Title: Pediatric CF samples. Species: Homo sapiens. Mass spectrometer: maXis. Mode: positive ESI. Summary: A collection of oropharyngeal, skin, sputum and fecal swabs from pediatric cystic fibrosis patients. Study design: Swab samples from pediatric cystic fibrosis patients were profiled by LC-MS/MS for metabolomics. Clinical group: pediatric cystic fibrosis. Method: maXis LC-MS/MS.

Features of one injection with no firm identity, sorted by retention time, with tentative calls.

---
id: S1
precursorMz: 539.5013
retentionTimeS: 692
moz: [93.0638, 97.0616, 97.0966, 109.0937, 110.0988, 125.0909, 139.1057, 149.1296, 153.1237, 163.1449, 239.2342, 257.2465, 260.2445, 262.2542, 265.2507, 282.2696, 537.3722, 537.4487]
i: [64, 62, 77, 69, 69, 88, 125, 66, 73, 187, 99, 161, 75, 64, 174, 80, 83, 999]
Best ion formula, uncertain: C34H67O4+. Much of the strong signal is not assigned to this ion.

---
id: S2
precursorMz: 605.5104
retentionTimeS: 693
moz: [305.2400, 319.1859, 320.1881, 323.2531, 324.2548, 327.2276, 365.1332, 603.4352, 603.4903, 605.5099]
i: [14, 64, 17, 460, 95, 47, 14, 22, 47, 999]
assignment: [null, null, null, "C18H36NaO3+", null, null, null, null, null, "C36H70NaO5+ precursor"]
Best ion formula, uncertain: C36H70NaO5+. This ion alone may not settle the call.

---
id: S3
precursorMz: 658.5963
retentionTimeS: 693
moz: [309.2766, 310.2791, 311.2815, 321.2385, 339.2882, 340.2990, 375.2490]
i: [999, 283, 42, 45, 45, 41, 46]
assignment: ["C20H37O2+", null, null, null, "C21H39O3+", "C24H38N+", null]
Best ion formula, uncertain: C39H80NO6+.
Structure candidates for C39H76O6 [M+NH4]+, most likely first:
  CCCCCCCCC=CCCCCCCCC(=O)OCCOCCOCCOCCOCCCCCCCCCCCCC (in silico) (0.15)
  none of these (0.85)

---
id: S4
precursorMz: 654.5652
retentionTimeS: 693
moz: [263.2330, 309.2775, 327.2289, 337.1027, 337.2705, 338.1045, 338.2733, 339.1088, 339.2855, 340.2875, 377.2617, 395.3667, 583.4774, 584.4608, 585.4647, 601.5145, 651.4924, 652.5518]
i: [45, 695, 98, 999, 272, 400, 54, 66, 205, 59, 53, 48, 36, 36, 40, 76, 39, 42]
Best ion formula, uncertain: C39H76NO6+.

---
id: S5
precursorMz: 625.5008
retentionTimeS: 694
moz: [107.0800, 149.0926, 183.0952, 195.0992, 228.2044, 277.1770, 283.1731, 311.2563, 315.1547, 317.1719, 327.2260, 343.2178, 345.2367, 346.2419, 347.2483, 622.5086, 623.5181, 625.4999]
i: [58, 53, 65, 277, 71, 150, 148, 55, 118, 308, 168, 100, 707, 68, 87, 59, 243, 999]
Best ion formula, uncertain: C35H70NaO7+. This ion alone may not settle the call.

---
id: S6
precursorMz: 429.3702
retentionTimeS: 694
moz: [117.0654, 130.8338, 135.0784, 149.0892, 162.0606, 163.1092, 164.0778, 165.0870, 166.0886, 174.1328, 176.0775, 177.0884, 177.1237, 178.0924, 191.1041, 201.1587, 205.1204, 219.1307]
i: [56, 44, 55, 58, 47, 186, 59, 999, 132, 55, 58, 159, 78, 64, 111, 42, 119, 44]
Best ion formula, uncertain: C29H49O2+. This scan alone may not settle the call. Much of the strong signal is not assigned to this ion.

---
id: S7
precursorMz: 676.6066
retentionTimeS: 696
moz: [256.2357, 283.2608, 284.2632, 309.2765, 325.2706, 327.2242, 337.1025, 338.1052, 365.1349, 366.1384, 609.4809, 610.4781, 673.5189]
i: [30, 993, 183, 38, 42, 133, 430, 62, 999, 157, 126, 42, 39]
Best ion formula, uncertain: C39H82NO7+.

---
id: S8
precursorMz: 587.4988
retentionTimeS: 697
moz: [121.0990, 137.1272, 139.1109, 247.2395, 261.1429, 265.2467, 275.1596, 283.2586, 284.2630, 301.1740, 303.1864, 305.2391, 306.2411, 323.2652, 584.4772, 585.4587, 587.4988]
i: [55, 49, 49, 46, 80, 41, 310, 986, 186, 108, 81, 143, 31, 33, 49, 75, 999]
Best ion formula, uncertain: C36H68NaO4+. Much of the strong signal is not assigned to this ion.

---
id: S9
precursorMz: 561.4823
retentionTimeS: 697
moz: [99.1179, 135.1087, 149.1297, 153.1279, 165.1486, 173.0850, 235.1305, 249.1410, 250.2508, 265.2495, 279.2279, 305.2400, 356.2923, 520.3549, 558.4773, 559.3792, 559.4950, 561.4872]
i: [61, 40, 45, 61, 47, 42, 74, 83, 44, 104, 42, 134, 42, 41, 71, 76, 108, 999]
Best ion formula, uncertain: C34H66NaO4+. This ion alone may not settle the call.

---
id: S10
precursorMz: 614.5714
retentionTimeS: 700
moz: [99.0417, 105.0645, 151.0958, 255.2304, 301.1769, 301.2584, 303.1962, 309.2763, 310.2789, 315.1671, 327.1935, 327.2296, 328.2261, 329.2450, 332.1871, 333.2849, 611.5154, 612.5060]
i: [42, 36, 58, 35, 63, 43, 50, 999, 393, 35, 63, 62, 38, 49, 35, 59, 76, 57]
assignment: [null, null, "C6H15O4+", null, null, null, null, "C20H37O2+", null, null, null, null, null, null, null, null, null, null]
Best ion formula, uncertain: C37H76NO5+. This scan alone may not settle the call.

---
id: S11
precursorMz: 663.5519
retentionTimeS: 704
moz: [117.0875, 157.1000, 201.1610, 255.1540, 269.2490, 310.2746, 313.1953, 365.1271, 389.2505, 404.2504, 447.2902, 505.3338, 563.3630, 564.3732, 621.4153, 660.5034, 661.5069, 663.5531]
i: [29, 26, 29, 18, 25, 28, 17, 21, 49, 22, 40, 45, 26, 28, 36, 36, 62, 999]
Best ion formula, uncertain: C41H75O6+. This scan alone may not settle the call.

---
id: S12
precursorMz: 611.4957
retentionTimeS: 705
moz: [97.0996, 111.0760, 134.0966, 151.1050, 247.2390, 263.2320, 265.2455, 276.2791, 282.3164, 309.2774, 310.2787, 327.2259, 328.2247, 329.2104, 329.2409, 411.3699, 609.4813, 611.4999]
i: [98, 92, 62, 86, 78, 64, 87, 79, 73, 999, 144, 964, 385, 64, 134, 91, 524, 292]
Best ion formula, uncertain: C38H68NaO4+. This scan alone may not settle the call.

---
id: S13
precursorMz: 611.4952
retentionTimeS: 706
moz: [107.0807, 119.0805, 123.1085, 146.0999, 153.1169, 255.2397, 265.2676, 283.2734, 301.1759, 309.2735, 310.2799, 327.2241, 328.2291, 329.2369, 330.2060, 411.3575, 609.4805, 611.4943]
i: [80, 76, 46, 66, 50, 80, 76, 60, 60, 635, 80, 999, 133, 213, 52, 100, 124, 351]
Best ion formula, uncertain: C38H68NaO4+. This scan alone may not settle the call. Much of the strong signal is not assigned to this ion.

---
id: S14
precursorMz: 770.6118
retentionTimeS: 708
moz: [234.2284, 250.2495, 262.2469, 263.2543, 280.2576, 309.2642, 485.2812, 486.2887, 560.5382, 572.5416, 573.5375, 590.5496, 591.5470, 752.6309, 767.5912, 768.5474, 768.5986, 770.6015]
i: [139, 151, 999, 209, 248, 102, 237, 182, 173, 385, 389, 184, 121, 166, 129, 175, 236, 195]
Composition C44H84NO9+; not identified further.

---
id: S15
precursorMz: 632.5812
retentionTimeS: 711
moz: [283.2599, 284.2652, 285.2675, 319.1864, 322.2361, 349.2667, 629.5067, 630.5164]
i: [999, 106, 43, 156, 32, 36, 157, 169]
Composition C37H78NO6+; not identified further. This scan alone may not settle the call. Much of the strong signal is not assigned to this ion.

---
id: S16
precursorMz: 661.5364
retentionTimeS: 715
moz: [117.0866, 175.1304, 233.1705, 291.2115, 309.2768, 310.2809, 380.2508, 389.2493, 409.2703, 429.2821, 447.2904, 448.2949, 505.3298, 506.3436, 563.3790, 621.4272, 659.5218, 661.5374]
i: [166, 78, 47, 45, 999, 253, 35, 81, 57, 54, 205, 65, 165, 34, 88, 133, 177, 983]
Composition C39H74NaO6+; not identified further. This ion alone may not settle the call.

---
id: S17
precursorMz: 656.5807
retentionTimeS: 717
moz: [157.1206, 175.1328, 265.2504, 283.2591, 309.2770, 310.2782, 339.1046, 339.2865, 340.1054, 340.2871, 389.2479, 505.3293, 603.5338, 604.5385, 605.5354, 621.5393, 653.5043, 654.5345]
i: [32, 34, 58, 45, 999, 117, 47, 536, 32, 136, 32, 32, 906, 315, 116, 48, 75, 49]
assignment: [null, null, null, null, "C20H37O2+", null, null, null, null, null, null, null, "C39H71O4+ (loss of 2 H2O + NH3)", null, null, null, null, null]
Best ion formula, uncertain: C39H78NO6+.

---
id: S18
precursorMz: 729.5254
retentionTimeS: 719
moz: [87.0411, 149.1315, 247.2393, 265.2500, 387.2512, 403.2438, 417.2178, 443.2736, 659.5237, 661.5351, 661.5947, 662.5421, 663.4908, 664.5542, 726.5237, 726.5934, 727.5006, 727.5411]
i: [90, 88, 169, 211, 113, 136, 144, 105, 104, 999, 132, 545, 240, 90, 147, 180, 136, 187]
assignment: [null, "C11H17+", null, "C16H34NaO+", null, "C22H36NaO5+", null, "C25H40NaO5+", "C41H71O6+ (loss of CH3NaO2)", null, null, null, null, null, null, null, null, null]
Best ion formula, uncertain: C42H74NaO8+. This ion alone may not settle the call.

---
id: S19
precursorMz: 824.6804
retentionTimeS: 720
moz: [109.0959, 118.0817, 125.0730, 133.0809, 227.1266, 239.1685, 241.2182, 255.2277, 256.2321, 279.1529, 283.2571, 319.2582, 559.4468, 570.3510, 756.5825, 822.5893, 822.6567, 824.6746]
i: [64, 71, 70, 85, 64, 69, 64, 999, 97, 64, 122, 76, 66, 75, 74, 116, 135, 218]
No confident match or formula.

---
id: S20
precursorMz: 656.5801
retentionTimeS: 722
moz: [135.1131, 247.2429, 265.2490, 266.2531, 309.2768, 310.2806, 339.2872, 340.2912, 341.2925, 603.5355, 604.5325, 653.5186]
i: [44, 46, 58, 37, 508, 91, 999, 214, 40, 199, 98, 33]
assignment: [null, null, null, null, "C20H37O2+", null, "C21H39O3+", null, null, "C39H71O4+ (loss of 2 H2O + NH3)", null, null]
Best ion formula, uncertain: C39H78NO6+.

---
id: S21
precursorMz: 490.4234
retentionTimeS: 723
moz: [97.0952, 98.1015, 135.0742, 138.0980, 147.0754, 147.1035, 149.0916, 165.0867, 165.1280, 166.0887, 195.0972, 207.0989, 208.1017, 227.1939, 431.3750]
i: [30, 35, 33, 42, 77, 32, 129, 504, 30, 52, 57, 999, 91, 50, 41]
Best ion formula, uncertain: C31H56NO3+. This scan alone may not settle the call. Much of the strong signal is not assigned to this ion.

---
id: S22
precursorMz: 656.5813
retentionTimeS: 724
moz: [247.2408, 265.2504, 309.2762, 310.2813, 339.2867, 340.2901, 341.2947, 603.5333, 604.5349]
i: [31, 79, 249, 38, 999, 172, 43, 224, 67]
assignment: [null, null, null, null, "C21H39O3+", null, null, "C39H71O4+ (loss of 2 H2O + NH3)", null]
Best ion formula, uncertain: C39H78NO6+.

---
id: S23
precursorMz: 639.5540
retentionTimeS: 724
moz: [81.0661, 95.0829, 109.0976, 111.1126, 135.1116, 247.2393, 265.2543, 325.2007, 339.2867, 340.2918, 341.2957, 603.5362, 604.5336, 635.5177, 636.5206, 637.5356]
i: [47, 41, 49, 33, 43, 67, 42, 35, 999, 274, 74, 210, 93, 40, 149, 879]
Best ion formula, uncertain: C39H75O6+.

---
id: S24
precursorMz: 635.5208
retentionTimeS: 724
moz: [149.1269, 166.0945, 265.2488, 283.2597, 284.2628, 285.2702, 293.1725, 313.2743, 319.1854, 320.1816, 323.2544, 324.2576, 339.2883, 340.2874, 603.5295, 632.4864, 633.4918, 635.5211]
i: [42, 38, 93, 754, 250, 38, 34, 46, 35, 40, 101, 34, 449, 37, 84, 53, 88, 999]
Best ion formula, uncertain: C37H72NaO6+. This ion alone may not settle the call.

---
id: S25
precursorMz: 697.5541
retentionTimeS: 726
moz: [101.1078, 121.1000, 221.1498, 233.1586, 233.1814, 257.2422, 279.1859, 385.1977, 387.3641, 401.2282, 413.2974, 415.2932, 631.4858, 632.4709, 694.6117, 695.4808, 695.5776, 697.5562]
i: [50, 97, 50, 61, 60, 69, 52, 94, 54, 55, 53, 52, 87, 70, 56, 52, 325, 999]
By mass alone: 121.1000 C9H13+, 101.1078 C5H13N2+.
